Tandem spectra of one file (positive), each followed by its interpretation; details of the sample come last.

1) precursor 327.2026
strong (>30%): 89.0608 [C4H9O2+] 103.0395 [C4H7O3+] 133.0860 [C6H13O3+] 265.1284 [C11H21O7+ loss of C3H10O]
medium (5-30%): 87.0445 [C4H7O2+] 147.0656 [C6H11O4+] 177.1120 [C8H17O4+] 191.0905 311.1350 327.2029 [C14H31O8+ (precursor)]
Ion formula C14H31O8+; adduct and structure open. A better scan would help confirm this. Estimated probability 0.93. Observed at 32 s.

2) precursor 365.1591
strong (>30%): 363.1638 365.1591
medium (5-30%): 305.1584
Best ion formula, uncertain: C14H30KO8+. This ion alone may not settle the call. Much of the strong signal is not assigned to this ion. Observed at 35 s.

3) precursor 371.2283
strong (>30%): 89.0598 [C4H9O2+ from *CCOCCO] 103.0391 [C4H7O3+] 133.0871 [C6H13O3+ from *CCOCCOCCO] 177.1128 [C8H17O4+ from *CCOCCOCCOCCO] 191.0923 [C8H15O5+] 309.1560 [C13H25O8+ loss of C3H10O]
medium (5-30%): 147.0662 [C6H11O4+] 235.1184 279.1451 355.1599
[M+H]+ of C16H34O9, probably Octaethylene glycol, OCCOCCOCCOCCOCCOCCOCCOCCO. Estimated probability 0.84. Observed at 38 s.
Ranked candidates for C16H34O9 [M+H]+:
Octaethylene glycol, OCCOCCOCCOCCOCCOCCOCCOCCO (84%)
not listed (16%)

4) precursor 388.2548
strong (>30%): 89.0598 [C4H9O2+ from *CCOCCO] 133.0861 [C6H13O3+ from *CCOCCOCCO] 177.1134 [C8H17O4+ from *CCOCCOCCOCCO] 371.2277 [C16H35O9+ loss of NH3]
medium (5-30%): 221.1432 283.1757 [C12H27O7+ from *OCCOCCOCCOCCOCCOCCO] 327.2054 [C14H31O8+ from *OCCOCCOCCOCCOCCOCCOCCO] 372.2315
weak (<5%): 239.1488 [C10H23O6+ from *OCCOCCOCCOCCOCCO] 388.2498
[M+NH4]+ of C16H34O9, probably Octaethylene glycol, OCCOCCOCCOCCOCCOCCOCCOCCO. Estimated probability 0.90. Observed at 41 s.
Ranked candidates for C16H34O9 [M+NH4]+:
Octaethylene glycol, OCCOCCOCCOCCOCCOCCOCCOCCO (90%)
not listed (10%)

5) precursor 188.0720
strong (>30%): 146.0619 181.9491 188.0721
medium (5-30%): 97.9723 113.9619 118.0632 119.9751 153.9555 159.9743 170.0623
Best ion formula, uncertain: C11H10NO2+. Observed at 42 s.

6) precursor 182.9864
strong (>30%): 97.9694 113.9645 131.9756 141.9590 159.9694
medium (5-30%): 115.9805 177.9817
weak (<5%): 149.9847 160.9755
Likely inorganic or metal-containing ion. Estimated probability 0.80. Observed at 43 s.

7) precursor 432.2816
strong (>30%): 89.0597 [C4H9O2+ from *CCOCCO] 133.0871 [C6H13O3+ from *CCOCCOCCO] 177.1144 [C8H17O4+ from *CCOCCOCCOCCO] 415.2554 [C18H39O10+ loss of NH3]
medium (5-30%): 131.0726 134.0897 221.1380 [C10H21O5+ from *CCOCCOCCOCCOCCO] 239.1460 416.2631 432.2860 [C18H42NO10+ (precursor)]
[M+NH4]+ of C18H38O10, probably Nonaethylene glycol, OCCOCCOCCOCCOCCOCCOCCOCCOCCO. Estimated probability 0.83. Observed at 47 s.
Ranked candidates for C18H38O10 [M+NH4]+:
Nonaethylene glycol, OCCOCCOCCOCCOCCOCCOCCOCCOCCO (83%)
not listed (17%)

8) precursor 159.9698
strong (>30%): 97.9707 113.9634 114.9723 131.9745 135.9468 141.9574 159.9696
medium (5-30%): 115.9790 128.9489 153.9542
Best ion formula, uncertain: C4H2NO4S+. A better scan would help confirm this. Observed at 59 s.

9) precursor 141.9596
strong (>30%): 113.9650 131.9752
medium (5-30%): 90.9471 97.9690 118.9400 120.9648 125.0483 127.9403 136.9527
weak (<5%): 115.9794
Likely inorganic or metal-containing ion. Estimated probability 0.80. Observed at 60 s.

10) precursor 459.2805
strong (>30%): 89.0602 [C4H9O2+ from *CCOCCO] 133.0883
medium (5-30%): 103.0370 107.0700 [C4H11O3+ from *OCCOCCO] 175.1020 177.1137 [C8H17O4+ from *CCOCCOCCOCCO] 226.9620 265.1624 371.2289 [C16H35O9+ from *OCCOCCOCCOCCOCCOCCOCCOCCO] 415.2579 [C18H39O10+ loss of C2H4O]
[M+H]+ of C20H42O11, probably decaethylene glycol, OCCOCCOCCOCCOCCOCCOCCOCCOCCOCCO. Class: Organooxygen compounds. Estimated probability 0.79. Observed at 62 s.
Ranked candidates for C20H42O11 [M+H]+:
decaethylene glycol, OCCOCCOCCOCCOCCOCCOCCOCCOCCOCCO (79%)
not listed (21%)

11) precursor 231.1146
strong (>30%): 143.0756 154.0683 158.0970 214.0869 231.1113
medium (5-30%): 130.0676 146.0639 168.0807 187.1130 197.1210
Ion C13H15N2O2+, likely [M+H]+ of C13H14N2O2; structure open. Observed at 66 s.

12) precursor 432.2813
strong (>30%): 89.0600 [C4H9O2+ from *CCOCCO] 133.0866 [C6H13O3+ from *CCOCCOCCO] 177.1131 [C8H17O4+ from *CCOCCOCCOCCO] 415.2560 [C18H39O10+ loss of NH3]
medium (5-30%): 134.0909 221.1394 [C10H21O5+ from *CCOCCOCCOCCOCCO] 327.2047 [C14H31O8+ from *OCCOCCOCCOCCOCCOCCOCCO] 371.2302 [C16H35O9+ from *OCCOCCOCCOCCOCCOCCOCCOCCO] 416.2576 432.2793 [C18H42NO10+ (precursor)]
[M+NH4]+ of C18H38O10, probably Nonaethylene glycol, OCCOCCOCCOCCOCCOCCOCCOCCOCCO. Estimated probability 0.86. Observed at 70 s.
Ranked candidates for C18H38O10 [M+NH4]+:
Nonaethylene glycol, OCCOCCOCCOCCOCCOCCOCCOCCOCCO (86%)
not listed (14%)

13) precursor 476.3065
strong (>30%): 89.0593 [C4H9O2+] 133.0881 [C6H13O3+] 177.1124 [C8H17O4+] 459.2797 [C20H43O11+ loss of NH3]
medium (5-30%): 103.0371 107.0687 221.1402 [C10H21O5+] 222.1376 415.2482 473.1907
Likely decaethylene glycol, OCCOCCOCCOCCOCCOCCOCCOCCOCCOCCO or a close isomer (C20H42O11, [M+NH4]+). Class: Organooxygen compounds. Estimated probability 0.85. Observed at 75 s.
Ranked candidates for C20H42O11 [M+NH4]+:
decaethylene glycol, OCCOCCOCCOCCOCCOCCOCCOCCOCCOCCO (39%)
not listed (61%)

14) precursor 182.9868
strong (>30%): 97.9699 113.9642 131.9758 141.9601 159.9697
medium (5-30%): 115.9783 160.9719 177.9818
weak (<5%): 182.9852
Likely inorganic or metal-containing ion. Estimated probability 0.80. Observed at 77 s.

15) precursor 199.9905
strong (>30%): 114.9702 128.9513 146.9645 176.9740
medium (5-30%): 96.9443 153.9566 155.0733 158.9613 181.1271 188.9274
Likely inorganic or metal-containing ion. Estimated probability 0.80. Observed at 84 s.

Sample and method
Sample origin: Homo sapiens
Acquired on: maXis
Preparation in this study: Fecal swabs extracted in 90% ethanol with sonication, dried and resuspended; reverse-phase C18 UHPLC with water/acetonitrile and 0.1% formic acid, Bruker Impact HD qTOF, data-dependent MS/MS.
Material: feces (swab extract)
Extract: 90% ethanol
Data set: AMG 500 09202016
MassIVE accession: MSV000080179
